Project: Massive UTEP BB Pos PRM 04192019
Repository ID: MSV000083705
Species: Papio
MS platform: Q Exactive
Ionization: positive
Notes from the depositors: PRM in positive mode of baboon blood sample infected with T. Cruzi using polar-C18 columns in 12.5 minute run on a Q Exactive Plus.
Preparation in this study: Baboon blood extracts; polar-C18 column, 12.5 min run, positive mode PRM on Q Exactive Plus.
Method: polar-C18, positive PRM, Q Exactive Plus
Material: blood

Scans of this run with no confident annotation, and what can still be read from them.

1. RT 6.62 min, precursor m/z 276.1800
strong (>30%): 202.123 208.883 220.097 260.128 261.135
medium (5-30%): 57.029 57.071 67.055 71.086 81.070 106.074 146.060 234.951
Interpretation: Best ion formula, uncertain: C13H26NO5+. A better scan would help confirm this.

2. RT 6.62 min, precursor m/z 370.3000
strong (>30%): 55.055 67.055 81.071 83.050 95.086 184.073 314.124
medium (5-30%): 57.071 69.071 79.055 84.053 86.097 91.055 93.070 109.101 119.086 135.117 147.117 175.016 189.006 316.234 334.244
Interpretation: Small ions: 119.086 C9H11+, 109.101 C8H13+, 95.086 C7H11+, 93.070 C7H9+, 91.055 C7H7+, 86.097 C5H12N+, 81.071 C6H9+, 79.055 C6H7+, 69.071 C5H9+, 67.055 C5H7+, 57.071 C4H9+, 55.055 C4H7+. Often a marker: 91.055 (benzyl or tropylium); isomers are possible. Formula: undetermined. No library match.

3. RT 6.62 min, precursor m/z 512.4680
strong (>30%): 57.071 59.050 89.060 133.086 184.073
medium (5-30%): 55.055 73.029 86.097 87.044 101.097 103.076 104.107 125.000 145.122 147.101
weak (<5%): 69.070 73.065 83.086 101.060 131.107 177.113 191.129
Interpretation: Small ions: 104.107 C5H14NO+, 89.060 C4H9O2+, 87.044 C4H7O2+, 86.097 C5H12N+, 73.029 C3H5O2+, 59.050 C3H7O+, 57.071 C4H9+, 55.055 C4H7+. Often a marker: 89.060 (polyethylene glycol unit); isomers are possible. Formula: undetermined. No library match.

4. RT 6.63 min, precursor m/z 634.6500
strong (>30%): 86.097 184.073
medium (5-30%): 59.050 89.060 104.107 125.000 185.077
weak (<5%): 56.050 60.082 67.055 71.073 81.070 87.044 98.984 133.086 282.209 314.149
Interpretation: Small ions: 104.107 C5H14NO+, 89.060 C4H9O2+, 86.097 C5H12N+, 59.050 C3H7O+. Formula: undetermined. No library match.

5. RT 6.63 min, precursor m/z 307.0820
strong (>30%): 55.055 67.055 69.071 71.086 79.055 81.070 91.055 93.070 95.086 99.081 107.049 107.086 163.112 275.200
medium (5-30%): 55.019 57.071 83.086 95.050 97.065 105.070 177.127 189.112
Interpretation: Small ions: 107.086 C8H11+, 105.070 C8H9+, 95.086 C7H11+, 93.070 C7H9+, 91.055 C7H7+, 83.086 C6H11+, 81.070 C6H9+, 79.055 C6H7+, 71.086 C5H11+, 69.071 C5H9+, 67.055 C5H7+, 57.071 C4H9+, 55.055 C4H7+, 55.019 C3H3O+. Often a marker: 91.055 (benzyl or tropylium); isomers are possible. Formula: undetermined. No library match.

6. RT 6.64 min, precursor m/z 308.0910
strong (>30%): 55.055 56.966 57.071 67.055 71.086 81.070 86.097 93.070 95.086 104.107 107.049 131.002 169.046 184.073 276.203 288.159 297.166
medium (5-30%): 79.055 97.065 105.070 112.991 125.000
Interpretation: Small ions: 105.070 C8H9+, 104.107 C5H14NO+, 95.086 C7H11+, 93.070 C7H9+, 86.097 C5H12N+, 81.070 C6H9+, 79.055 C6H7+, 71.086 C5H11+, 67.055 C5H7+, 57.071 C4H9+, 55.055 C4H7+. Often a marker: 104.107 (choline); isomers are possible. Formula: undetermined. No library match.

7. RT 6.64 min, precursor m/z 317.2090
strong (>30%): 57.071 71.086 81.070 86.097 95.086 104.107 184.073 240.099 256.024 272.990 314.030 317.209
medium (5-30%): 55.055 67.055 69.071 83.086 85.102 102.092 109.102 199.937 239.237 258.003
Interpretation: Small ions: 109.102 C8H13+, 104.107 C5H14NO+, 95.086 C7H11+, 86.097 C5H12N+, 85.102 C6H13+, 83.086 C6H11+, 81.070 C6H9+, 71.086 C5H11+, 69.071 C5H9+, 67.055 C5H7+, 57.071 C4H9+, 55.055 C4H7+. Often a marker: 104.107 (choline); isomers are possible. Formula: undetermined. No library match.

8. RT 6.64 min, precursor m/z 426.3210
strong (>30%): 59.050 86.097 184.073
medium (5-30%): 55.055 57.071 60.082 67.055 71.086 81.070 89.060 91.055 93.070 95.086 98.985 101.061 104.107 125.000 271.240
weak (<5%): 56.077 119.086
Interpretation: Small ions: 104.107 C5H14NO+, 101.061 C5H9O2+, 95.086 C7H11+, 93.070 C7H9+, 91.055 C7H7+, 89.060 C4H9O2+, 86.097 C5H12N+, 81.070 C6H9+, 71.086 C5H11+, 67.055 C5H7+, 60.082 C3H10N+, 59.050 C3H7O+, 57.071 C4H9+, 55.055 C4H7+. Often a marker: 89.060 (polyethylene glycol unit); isomers are possible. Formula: undetermined. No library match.

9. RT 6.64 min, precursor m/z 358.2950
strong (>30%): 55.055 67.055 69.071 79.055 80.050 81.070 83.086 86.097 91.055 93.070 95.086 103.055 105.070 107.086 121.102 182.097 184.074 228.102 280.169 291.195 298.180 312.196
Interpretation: Small ions: 121.102 C9H13+, 107.086 C8H11+, 105.070 C8H9+, 103.055 C8H7+, 95.086 C7H11+, 93.070 C7H9+, 91.055 C7H7+, 86.097 C5H12N+, 83.086 C6H11+, 81.070 C6H9+, 80.050 C5H6N+, 79.055 C6H7+, 69.071 C5H9+, 67.055 C5H7+, 55.055 C4H7+. Often a marker: 91.055 (benzyl or tropylium); isomers are possible. Formula: undetermined. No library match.

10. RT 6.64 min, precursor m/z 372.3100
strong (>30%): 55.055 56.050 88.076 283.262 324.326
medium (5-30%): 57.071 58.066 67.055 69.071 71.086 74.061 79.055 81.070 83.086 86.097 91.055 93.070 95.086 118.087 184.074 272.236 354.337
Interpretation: Best ion formula, uncertain: C21H42NO4+. (p = 0.65).
Peak formulas, by exact mass: 283.262 C18H35O2+ (loss of C3H7NO2); 272.236 C19H30N+ (loss of C2H12O4); 118.087 C5H12NO2+; 95.086 C7H11+; 93.070 C7H9+; 91.055 C7H7+; 88.076 C4H10NO+; 86.097 C5H12N+; 83.086 C6H11+; 81.070 C6H9+; 79.055 C6H7+; 74.061 C3H8NO+; 71.086 C5H11+; 69.071 C5H9+; 67.055 C5H7+; 58.066 C3H8N+; 57.071 C4H9+; 56.050 C3H6N+; 55.055 C4H7+

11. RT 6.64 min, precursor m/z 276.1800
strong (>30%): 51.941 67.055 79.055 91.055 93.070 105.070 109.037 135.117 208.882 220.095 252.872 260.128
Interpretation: Best ion formula, uncertain: C13H26NO5+. A better scan would help confirm this. (p = 0.79).
Peak formulas, by exact mass: 135.117 C10H15+ (loss of C3H11NO5); 105.070 C8H9+ (loss of C5H17NO5); 93.070 C7H9+ (loss of C6H17NO5); 91.055 C7H7+ (loss of C6H19NO5); 79.055 C6H7+ (loss of C7H19NO5); 67.055 C5H7+

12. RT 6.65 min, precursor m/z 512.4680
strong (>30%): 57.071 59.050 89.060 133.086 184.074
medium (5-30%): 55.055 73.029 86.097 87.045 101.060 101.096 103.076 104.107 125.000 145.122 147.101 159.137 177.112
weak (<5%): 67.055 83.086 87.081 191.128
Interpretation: Small ions: 104.107 C5H14NO+, 89.060 C4H9O2+, 87.045 C4H7O2+, 86.097 C5H12N+, 73.029 C3H5O2+, 59.050 C3H7O+, 57.071 C4H9+, 55.055 C4H7+. Often a marker: 89.060 (polyethylene glycol unit); isomers are possible. Formula: undetermined. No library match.

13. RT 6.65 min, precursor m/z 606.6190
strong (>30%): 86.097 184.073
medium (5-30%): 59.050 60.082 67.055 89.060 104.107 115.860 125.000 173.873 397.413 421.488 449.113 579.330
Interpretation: Small ions: 104.107 C5H14NO+, 89.060 C4H9O2+, 86.097 C5H12N+, 67.055 C5H7+, 60.082 C3H10N+, 59.050 C3H7O+. Often a marker: 104.107 (choline); isomers are possible. Formula: undetermined. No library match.

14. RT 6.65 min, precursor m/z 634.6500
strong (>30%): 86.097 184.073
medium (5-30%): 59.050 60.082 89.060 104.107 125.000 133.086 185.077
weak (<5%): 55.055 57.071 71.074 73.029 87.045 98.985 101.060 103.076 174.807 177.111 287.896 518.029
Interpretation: Small ions: 104.107 C5H14NO+, 89.060 C4H9O2+, 86.097 C5H12N+, 60.082 C3H10N+, 59.050 C3H7O+. Formula: undetermined. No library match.

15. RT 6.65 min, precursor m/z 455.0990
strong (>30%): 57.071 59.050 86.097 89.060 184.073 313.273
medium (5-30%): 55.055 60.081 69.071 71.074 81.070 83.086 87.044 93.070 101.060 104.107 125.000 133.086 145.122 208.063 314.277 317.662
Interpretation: Small ions: 104.107 C5H14NO+, 93.070 C7H9+, 89.060 C4H9O2+, 87.044 C4H7O2+, 86.097 C5H12N+, 83.086 C6H11+, 81.070 C6H9+, 69.071 C5H9+, 60.081 C3H10N+, 59.050 C3H7O+, 57.071 C4H9+, 55.055 C4H7+. Often a marker: 89.060 (polyethylene glycol unit); isomers are possible. Formula: undetermined. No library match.

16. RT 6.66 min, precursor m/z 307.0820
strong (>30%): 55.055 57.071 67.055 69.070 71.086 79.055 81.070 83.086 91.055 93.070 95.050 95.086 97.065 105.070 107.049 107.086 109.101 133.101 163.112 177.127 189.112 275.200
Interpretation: Small ions: 109.101 C8H13+, 107.086 C8H11+, 105.070 C8H9+, 95.086 C7H11+, 93.070 C7H9+, 91.055 C7H7+, 83.086 C6H11+, 81.070 C6H9+, 79.055 C6H7+, 71.086 C5H11+, 69.070 C5H9+, 67.055 C5H7+, 57.071 C4H9+, 55.055 C4H7+. Often a marker: 91.055 (benzyl or tropylium); isomers are possible. Formula: undetermined. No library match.

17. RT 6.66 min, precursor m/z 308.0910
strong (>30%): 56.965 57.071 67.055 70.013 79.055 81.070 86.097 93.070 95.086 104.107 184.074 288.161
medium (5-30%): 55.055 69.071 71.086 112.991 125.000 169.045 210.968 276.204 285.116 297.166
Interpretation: Small ions: 104.107 C5H14NO+, 95.086 C7H11+, 93.070 C7H9+, 86.097 C5H12N+, 81.070 C6H9+, 79.055 C6H7+, 71.086 C5H11+, 69.071 C5H9+, 67.055 C5H7+, 57.071 C4H9+, 55.055 C4H7+. Often a marker: 104.107 (choline); isomers are possible. Formula: undetermined. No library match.

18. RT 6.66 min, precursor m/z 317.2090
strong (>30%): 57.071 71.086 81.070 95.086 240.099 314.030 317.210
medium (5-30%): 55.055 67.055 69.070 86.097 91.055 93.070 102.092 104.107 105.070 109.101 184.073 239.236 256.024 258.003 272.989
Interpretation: Small ions: 109.101 C8H13+, 105.070 C8H9+, 104.107 C5H14NO+, 95.086 C7H11+, 93.070 C7H9+, 91.055 C7H7+, 86.097 C5H12N+, 81.070 C6H9+, 71.086 C5H11+, 69.070 C5H9+, 67.055 C5H7+, 57.071 C4H9+, 55.055 C4H7+. Often a marker: 104.107 (choline), 91.055 (benzyl or tropylium); isomers are possible. Formula: undetermined. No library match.

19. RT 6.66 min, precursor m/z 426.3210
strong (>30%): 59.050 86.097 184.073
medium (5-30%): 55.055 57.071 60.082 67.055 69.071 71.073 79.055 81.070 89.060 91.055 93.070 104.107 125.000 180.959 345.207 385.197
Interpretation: Small ions: 104.107 C5H14NO+, 93.070 C7H9+, 91.055 C7H7+, 89.060 C4H9O2+, 86.097 C5H12N+, 81.070 C6H9+, 79.055 C6H7+, 69.071 C5H9+, 67.055 C5H7+, 60.082 C3H10N+, 59.050 C3H7O+, 57.071 C4H9+, 55.055 C4H7+. Often a marker: 104.107 (choline), 89.060 (polyethylene glycol unit); isomers are possible. Formula: undetermined. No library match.

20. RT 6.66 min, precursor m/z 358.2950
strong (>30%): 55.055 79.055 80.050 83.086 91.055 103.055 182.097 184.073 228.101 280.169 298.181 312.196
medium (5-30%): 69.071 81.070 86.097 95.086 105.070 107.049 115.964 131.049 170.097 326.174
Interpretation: Small ions: 105.070 C8H9+, 103.055 C8H7+, 95.086 C7H11+, 91.055 C7H7+, 86.097 C5H12N+, 83.086 C6H11+, 81.070 C6H9+, 80.050 C5H6N+, 79.055 C6H7+, 69.071 C5H9+, 55.055 C4H7+. Often a marker: 91.055 (benzyl or tropylium); isomers are possible. Formula: undetermined. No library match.

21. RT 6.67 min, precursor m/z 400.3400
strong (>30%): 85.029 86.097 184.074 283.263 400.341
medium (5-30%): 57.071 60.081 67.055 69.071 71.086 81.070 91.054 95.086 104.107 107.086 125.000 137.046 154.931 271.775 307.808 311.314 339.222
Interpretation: Small ions: 107.086 C8H11+, 104.107 C5H14NO+, 95.086 C7H11+, 91.054 C7H7+, 86.097 C5H12N+, 85.029 C4H5O2+, 81.070 C6H9+, 71.086 C5H11+, 69.071 C5H9+, 67.055 C5H7+, 60.081 C3H10N+, 57.071 C4H9+. Often a marker: 85.029 (the acylcarnitine marker); isomers are possible. Formula: undetermined. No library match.

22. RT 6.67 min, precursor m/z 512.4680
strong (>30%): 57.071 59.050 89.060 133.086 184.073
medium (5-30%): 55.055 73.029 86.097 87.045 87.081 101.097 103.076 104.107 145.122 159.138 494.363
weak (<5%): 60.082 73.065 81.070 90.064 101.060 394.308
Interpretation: Small ions: 104.107 C5H14NO+, 89.060 C4H9O2+, 87.045 C4H7O2+, 86.097 C5H12N+, 73.029 C3H5O2+, 59.050 C3H7O+, 57.071 C4H9+, 55.055 C4H7+. Often a marker: 89.060 (polyethylene glycol unit); isomers are possible. Formula: undetermined. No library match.
